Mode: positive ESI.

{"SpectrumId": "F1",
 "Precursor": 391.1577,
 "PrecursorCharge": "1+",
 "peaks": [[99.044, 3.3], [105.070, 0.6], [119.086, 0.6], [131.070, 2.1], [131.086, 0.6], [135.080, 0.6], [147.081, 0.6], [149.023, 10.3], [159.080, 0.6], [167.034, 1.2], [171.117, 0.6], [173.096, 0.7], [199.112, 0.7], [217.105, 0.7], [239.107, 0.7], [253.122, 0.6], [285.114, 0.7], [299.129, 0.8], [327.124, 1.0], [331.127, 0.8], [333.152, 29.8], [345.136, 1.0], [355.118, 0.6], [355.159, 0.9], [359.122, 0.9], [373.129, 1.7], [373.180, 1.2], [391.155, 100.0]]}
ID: Formula candidates: C21H27O5S+ (70% of fragment height). Fragments with one fitting formula: 131.070 C6H11O3+, 99.044 C5H7O2+. Eluted at 254 s.

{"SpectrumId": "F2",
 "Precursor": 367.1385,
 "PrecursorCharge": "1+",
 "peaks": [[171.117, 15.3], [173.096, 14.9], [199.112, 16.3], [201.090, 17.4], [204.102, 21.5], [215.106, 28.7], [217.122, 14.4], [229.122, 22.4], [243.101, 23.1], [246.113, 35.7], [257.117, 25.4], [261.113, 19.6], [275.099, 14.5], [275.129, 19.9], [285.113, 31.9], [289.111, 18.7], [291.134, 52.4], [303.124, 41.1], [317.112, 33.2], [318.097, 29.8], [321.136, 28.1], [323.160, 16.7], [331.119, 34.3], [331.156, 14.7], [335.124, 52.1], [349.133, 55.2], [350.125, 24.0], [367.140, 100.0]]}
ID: Ion C18H23O8+, likely [M+H]+ of C18H22O8; structure open. Eluted at 255 s.

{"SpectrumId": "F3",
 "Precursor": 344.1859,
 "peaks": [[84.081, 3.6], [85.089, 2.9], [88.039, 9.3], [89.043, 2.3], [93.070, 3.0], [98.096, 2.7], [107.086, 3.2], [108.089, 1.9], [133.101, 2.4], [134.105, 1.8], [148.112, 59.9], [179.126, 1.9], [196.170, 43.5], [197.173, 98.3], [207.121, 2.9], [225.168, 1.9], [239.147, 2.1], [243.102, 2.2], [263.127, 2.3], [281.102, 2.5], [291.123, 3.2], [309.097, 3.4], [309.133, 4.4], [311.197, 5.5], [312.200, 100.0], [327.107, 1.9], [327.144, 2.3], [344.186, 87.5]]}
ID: Best ion formula, uncertain: C20H26NO4+. Eluted at 255 s.

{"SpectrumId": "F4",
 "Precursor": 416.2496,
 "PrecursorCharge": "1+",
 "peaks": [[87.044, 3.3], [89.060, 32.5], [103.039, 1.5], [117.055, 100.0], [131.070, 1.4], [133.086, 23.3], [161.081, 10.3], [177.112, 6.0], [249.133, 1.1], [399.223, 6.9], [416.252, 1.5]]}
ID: [M+NH4]+ of C17H34O10; a weak lead is COC(=O)COCCOCCOCCOCCOCCOCCOCCO or something close to it. Class: Carboxylic acids and derivatives. Eluted at 261 s.
Peak assignments: 89.060 C4H9O2+; 117.055 C5H9O3+; 133.086 C6H13O3+; 161.081 C7H13O4+; 177.112 C8H17O4+; 399.223 C17H35O10+ loss of NH3; 416.252 C17H38NO10+ (precursor)
Possible structures for C17H34O10 [M+NH4]+ (probability): COC(=O)COCCOCCOCCOCCOCCOCCOCCO, p=0.38; not listed, p=0.62

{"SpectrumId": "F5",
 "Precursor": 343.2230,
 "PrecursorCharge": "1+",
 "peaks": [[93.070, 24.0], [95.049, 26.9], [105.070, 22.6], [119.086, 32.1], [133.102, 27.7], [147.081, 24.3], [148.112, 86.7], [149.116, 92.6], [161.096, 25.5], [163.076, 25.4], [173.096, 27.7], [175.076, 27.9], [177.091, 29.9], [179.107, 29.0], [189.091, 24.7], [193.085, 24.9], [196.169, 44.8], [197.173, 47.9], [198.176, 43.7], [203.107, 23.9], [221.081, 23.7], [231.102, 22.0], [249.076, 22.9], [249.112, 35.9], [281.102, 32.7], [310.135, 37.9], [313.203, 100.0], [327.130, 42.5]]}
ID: Best ion formula, uncertain: C17H31N2O5+. Eluted at 256 s.
Peak assignments: 93.070 C7H9+; 95.049 C6H7O+; 105.070 C8H9+; 119.086 C9H11+; 133.102 C10H13+; 147.081 C10H11O+ loss of C7H20N2O4; 148.112 C10H14N+ loss of C7H17NO5; 161.096 C11H13O+ loss of C6H18N2O4; 163.076 C10H11O2+ loss of C7H20N2O3; 173.096 C12H13O+ loss of C5H18N2O4; 175.076 C11H11O2+ loss of C6H20N2O3; 177.091 C11H13O2+ loss of C6H18N2O3; 179.107 C11H15O2+ loss of C6H16N2O3; 196.169 C12H22NO+ loss of C5H9NO4

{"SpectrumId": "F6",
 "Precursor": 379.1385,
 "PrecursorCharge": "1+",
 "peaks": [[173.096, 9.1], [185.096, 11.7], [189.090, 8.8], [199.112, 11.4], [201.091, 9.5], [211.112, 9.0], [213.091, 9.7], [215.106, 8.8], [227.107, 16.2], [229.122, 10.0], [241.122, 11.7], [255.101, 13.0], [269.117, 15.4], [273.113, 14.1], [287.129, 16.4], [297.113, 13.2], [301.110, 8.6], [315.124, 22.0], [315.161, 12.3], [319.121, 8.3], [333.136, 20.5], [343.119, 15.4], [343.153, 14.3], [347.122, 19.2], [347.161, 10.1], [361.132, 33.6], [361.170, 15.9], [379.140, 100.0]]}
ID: Ion formula C19H23O8+; adduct and structure open. Eluted at 262 s.
Peak assignments: 173.096 C12H13O+; 185.096 C13H13O+ loss of C6H10O7; 189.090 C12H13O2+ loss of C7H10O6; 199.112 C14H15O+ loss of C5H8O7; 201.091 C13H13O2+ loss of C6H10O6; 211.112 C15H15O+ loss of C4H8O7; 213.091 C14H13O2+ loss of C5H10O6; 215.106 C14H15O2+ loss of C5H8O6; 227.107 C15H15O2+ loss of C4H8O6; 229.122 C15H17O2+ loss of C4H6O6; 241.122 C16H17O2+ loss of C3H6O6; 255.101 C16H15O3+ loss of C3H8O5; 269.117 C17H17O3+ loss of C2H6O5; 273.113 C16H17O4+ loss of C3H6O4; 287.129 C17H19O4+ loss of C2H4O4; 297.113 C18H17O4+ loss of CH6O4; 315.124 C18H19O5+ loss of CH2O2 + H2O; 379.140 C19H23O8+ (precursor)

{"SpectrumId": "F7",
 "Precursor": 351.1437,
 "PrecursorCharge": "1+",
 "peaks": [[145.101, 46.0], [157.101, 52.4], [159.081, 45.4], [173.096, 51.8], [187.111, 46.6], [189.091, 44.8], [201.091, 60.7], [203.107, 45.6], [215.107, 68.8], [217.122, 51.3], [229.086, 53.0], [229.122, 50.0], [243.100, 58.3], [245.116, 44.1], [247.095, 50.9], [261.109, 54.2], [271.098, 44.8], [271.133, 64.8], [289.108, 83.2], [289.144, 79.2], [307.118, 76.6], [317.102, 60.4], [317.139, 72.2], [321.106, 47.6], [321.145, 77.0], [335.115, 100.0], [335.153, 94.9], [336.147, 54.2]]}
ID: Best ion formula, uncertain: C18H23O7+. Eluted at 260 s.
Peak assignments: 145.101 C11H13+; 157.101 C12H13+ loss of C6H10O7; 159.081 C11H11O+ loss of C7H12O6; 173.096 C12H13O+ loss of C6H10O6; 187.111 C13H15O+ loss of C5H8O6; 189.091 C12H13O2+ loss of C6H10O5; 201.091 C13H13O2+ loss of C5H10O5; 203.107 C13H15O2+ loss of C5H8O5; 215.107 C14H15O2+ loss of C4H8O5; 217.122 C14H17O2+ loss of C4H6O5; 229.086 C14H13O3+ loss of C4H10O4; 229.122 C15H17O2+ loss of C3H6O5; 271.133 C17H19O3+ loss of CH4O4; 289.144 C17H21O4+ loss of CH2O3; 307.118 C16H19O6+ loss of C2H4O; 317.102 C17H17O6+ loss of CH6O

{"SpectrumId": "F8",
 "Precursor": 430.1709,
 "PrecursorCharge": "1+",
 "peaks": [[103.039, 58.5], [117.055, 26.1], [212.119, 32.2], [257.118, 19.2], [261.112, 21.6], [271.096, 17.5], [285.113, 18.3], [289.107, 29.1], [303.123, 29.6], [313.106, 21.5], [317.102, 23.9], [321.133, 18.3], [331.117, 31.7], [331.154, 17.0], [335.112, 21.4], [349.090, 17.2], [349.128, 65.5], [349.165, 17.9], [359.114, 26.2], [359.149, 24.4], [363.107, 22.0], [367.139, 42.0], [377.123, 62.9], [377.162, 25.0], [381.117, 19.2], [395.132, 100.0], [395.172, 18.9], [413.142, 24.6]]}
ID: Ion C19H28NO10+, likely [M+NH4]+ of C19H24O10; structure open. Eluted at 250 s.
Peak assignments: 103.039 C4H7O3+; 117.055 C5H9O3+; 257.118 C16H17O3+ loss of C3H11NO7; 261.112 C15H17O4+ loss of C4H11NO6; 271.096 C16H15O4+ loss of C3H13NO6; 285.113 C17H17O4+ loss of C2H11NO6; 289.107 C16H17O5+ loss of C3H11NO5; 303.123 C17H19O5+ loss of C2H9NO5; 317.102 C17H17O6+ loss of C2H11NO4; 321.133 C17H21O6+ loss of C2H7NO4; 335.112 C17H19O7+ loss of C2H9NO3; 349.128 C18H21O7+ loss of CH7NO3; 359.114 C19H19O7+ loss of H9NO3; 363.107 C18H19O8+ loss of CH9NO2; 367.139 C18H23O8+ loss of CH5NO2; 377.123 C19H21O8+ loss of 2 H2O + NH3; 381.117 C18H21O9+ loss of CH7NO

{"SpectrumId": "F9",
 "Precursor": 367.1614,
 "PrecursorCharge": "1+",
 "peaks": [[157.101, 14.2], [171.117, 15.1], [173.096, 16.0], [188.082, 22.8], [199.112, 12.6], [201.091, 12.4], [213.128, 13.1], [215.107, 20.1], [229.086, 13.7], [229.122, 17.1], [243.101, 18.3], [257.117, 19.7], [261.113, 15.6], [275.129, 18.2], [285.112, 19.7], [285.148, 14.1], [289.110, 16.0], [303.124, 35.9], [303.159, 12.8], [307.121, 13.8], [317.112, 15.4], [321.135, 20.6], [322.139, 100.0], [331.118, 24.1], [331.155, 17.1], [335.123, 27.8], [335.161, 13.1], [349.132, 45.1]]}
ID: Best ion formula, uncertain: C16H23N4O6+. A better scan would help confirm this. Eluted at 261 s.

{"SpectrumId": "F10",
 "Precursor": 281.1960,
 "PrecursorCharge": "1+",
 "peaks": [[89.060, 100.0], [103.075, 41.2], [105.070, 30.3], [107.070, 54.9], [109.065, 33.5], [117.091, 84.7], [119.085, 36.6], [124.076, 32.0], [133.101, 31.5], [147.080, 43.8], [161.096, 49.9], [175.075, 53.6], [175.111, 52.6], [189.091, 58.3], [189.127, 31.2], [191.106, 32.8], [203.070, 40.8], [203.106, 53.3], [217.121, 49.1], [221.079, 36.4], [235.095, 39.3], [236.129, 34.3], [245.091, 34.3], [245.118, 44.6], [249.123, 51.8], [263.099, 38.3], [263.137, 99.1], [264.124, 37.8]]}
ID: Ion C13H29O6+, likely [M+H]+ of C13H28O6; structure open. Eluted at 256 s.

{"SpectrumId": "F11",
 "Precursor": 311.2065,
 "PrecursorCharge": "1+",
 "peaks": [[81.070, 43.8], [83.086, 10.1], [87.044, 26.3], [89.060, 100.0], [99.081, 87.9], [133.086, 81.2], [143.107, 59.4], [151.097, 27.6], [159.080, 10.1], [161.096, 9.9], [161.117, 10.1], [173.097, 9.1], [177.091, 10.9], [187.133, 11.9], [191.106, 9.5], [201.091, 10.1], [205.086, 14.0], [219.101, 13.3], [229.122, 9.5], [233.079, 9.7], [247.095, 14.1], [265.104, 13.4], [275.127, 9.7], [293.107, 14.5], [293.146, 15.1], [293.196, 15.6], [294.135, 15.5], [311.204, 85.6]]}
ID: Formula candidates: C14H31O7+ (67% of fragment height). Top candidate: [M+H]+ of C14H30O7. If C14H31O7+: peaks explained: 293.196 C14H29O6+, 161.117 C8H17O3+, 161.096 C11H13O+, 159.080 C11H11O+, 151.097 C6H15O4+, 143.107 C8H15O2+, 133.086 C6H13O3+, 99.081 C6H11O+, 89.060 C4H9O2+, 87.044 C4H7O2+, 83.086 C6H11+, 81.070 C6H9+. Precursor loses H2O to 293.196. Eluted at 250 s.

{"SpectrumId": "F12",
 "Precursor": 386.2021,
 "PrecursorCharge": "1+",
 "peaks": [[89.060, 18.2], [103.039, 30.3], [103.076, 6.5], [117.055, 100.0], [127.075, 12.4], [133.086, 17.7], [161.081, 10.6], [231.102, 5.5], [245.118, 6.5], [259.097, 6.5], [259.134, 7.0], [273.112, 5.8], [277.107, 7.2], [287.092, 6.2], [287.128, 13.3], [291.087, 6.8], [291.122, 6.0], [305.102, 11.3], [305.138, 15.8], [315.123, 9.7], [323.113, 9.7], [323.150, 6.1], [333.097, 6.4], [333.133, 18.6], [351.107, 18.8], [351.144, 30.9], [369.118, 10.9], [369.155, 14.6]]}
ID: [M+NH4]+ of C15H28O10; a weak lead is COC(=O)COCCOCCOCCOCCOCCOCC(=O)O or something close to it. Eluted at 255 s.
Peak assignments: 89.060 C4H9O2+; 103.039 C4H7O3+; 103.076 C5H11O2+; 117.055 C5H9O3+; 127.075 C7H11O2+; 133.086 C6H13O3+; 161.081 C7H13O4+
Possible structures for C15H28O10 [M+NH4]+ (probability): COC(=O)COCCOCCOCCOCCOCCOCC(=O)O, p=0.25; not listed, p=0.75

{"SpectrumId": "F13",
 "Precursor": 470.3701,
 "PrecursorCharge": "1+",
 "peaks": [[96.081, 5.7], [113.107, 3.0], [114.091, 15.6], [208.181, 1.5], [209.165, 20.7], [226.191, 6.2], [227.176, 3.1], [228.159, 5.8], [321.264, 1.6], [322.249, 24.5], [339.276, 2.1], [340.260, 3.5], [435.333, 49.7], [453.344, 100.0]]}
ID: Tentatively O=C1CCCCCNC(=O)CCCCCNC(=O)CCCCCNC(=O)CCCCCN1 (C24H44N4O4, [M+NH4]+). Class: Lactams. Eluted at 266 s.
Peak assignments: 96.081 C6H10N+; 114.091 C6H12NO+; 209.165 C12H21N2O+; 226.191 C12H24N3O+; 228.159 C12H22NO3+; 322.249 C18H32N3O2+ loss of C6H16N2O2; 435.333 C24H43N4O3+ loss of H2O + NH3; 453.344 C24H45N4O4+ loss of NH3
Possible structures for C24H44N4O4 [M+NH4]+ (probability): O=C1CCCCCNC(=O)CCCCCNC(=O)CCCCCNC(=O)CCCCCN1, p=0.63; not listed, p=0.37

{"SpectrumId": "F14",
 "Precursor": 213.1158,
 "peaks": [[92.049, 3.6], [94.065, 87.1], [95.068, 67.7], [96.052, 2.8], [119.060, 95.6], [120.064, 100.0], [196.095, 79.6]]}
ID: Fragments with one fitting formula: 94.065 C6H8N+. Eluted at 248 s.

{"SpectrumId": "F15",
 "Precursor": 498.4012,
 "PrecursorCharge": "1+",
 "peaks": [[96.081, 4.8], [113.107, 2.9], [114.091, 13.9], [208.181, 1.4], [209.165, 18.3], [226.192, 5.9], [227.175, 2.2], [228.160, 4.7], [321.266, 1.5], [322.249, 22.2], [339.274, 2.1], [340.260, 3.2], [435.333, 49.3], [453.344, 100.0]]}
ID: Precursor loses C2H7N to 453.344. Fragments with one fitting formula: 114.091 C6H12NO+. Eluted at 266 s.

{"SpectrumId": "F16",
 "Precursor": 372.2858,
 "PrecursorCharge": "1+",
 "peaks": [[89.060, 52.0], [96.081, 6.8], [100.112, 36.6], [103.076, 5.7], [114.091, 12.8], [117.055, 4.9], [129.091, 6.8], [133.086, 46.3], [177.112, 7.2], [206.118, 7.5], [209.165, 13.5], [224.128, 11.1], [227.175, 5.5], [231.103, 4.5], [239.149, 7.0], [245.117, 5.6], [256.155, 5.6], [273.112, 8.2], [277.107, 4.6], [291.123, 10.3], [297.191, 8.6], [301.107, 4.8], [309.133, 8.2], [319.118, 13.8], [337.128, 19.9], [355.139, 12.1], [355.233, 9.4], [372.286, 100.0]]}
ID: Ion C19H38N3O4+, likely [M+H]+ of C19H37N3O4; structure open. Eluted at 252 s.
Peak assignments: 96.081 C6H10N+; 100.112 C6H14N+; 103.076 C5H11O2+; 114.091 C6H12NO+; 117.055 C5H9O3+; 129.091 C7H13O2+; 209.165 C12H21N2O+ loss of C7H17NO3; 227.175 C12H23N2O2+ loss of C7H15NO2; 256.155 C13H22NO4+ loss of C6H16N2; 372.286 C19H38N3O4+ (precursor)

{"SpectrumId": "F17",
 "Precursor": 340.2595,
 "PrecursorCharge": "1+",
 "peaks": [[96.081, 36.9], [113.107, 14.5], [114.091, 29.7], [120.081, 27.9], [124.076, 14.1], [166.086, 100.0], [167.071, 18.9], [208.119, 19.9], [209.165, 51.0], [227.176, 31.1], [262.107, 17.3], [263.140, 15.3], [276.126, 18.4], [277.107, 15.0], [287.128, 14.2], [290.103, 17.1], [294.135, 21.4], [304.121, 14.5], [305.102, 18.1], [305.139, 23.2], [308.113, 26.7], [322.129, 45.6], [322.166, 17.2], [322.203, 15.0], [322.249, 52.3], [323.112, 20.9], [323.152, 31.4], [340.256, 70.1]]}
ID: Formula candidates: C18H34N3O3+ (47% of fragment height). Top candidate: [M+H]+ of C18H33N3O3. If C18H34N3O3+: assigned ions: 322.249 C18H32N3O2+, 227.176 C12H23N2O2+, 209.165 C12H21N2O+, 167.071 C9H11O3+, 166.086 C9H12NO2+, 124.076 C7H10NO+, 120.081 C8H10N+, 114.091 C6H12NO+, 113.107 C6H13N2+, 96.081 C6H10N+. Precursor loses H2O to 322.249. Eluted at 267 s.

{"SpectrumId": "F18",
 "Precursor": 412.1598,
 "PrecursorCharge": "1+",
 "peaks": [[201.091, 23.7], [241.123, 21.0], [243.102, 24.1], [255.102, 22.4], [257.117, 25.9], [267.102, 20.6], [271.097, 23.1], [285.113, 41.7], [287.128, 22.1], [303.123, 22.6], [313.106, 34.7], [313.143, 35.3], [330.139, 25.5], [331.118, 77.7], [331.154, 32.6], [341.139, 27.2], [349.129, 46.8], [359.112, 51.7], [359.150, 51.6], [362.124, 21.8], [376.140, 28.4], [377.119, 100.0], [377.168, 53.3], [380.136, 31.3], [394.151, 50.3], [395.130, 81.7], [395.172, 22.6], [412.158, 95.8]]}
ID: No confident match or formula. Eluted at 250 s.

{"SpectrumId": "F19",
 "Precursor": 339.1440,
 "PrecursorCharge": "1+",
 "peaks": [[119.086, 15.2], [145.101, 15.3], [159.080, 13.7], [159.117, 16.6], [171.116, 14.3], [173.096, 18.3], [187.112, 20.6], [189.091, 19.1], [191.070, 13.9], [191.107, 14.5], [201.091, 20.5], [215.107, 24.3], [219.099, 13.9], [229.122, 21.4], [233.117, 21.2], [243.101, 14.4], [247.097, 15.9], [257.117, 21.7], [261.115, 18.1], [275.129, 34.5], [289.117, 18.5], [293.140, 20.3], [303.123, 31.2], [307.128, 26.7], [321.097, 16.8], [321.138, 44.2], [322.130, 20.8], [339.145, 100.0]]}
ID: Ion C17H23O7+, likely [M+H]+ of C17H22O7; structure open. Eluted at 262 s.
Peak assignments: 119.086 C9H11+; 145.101 C11H13+ loss of C6H10O7; 159.080 C11H11O+ loss of C6H12O6; 159.117 C12H15+ loss of C5H8O7; 171.116 C13H15+ loss of C4H8O7; 173.096 C12H13O+ loss of C5H10O6; 187.112 C13H15O+ loss of C4H8O6; 189.091 C12H13O2+ loss of C5H10O5; 191.070 C11H11O3+ loss of C6H12O4; 191.107 C12H15O2+ loss of C5H8O5; 201.091 C13H13O2+ loss of C4H10O5; 215.107 C14H15O2+ loss of C3H8O5; 229.122 C15H17O2+ loss of C2H6O5; 233.117 C14H17O3+ loss of C3H6O4; 243.101 C15H15O3+ loss of C2H8O4; 247.097 C14H15O4+ loss of C3H8O3; 257.117 C16H17O3+ loss of CH6O4; 275.129 C16H19O4+ loss of CH2O2 + H2O; 303.123 C17H19O5+ loss of 2 H2O; 339.145 C17H23O7+ (precursor)

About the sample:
Source given for the study: environmental samples
Instrument: Q Exactive
Preparation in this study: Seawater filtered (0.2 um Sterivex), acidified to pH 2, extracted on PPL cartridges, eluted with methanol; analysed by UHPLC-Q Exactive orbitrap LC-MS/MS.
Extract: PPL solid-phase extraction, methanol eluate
Setting: dark incubation experiment
Material: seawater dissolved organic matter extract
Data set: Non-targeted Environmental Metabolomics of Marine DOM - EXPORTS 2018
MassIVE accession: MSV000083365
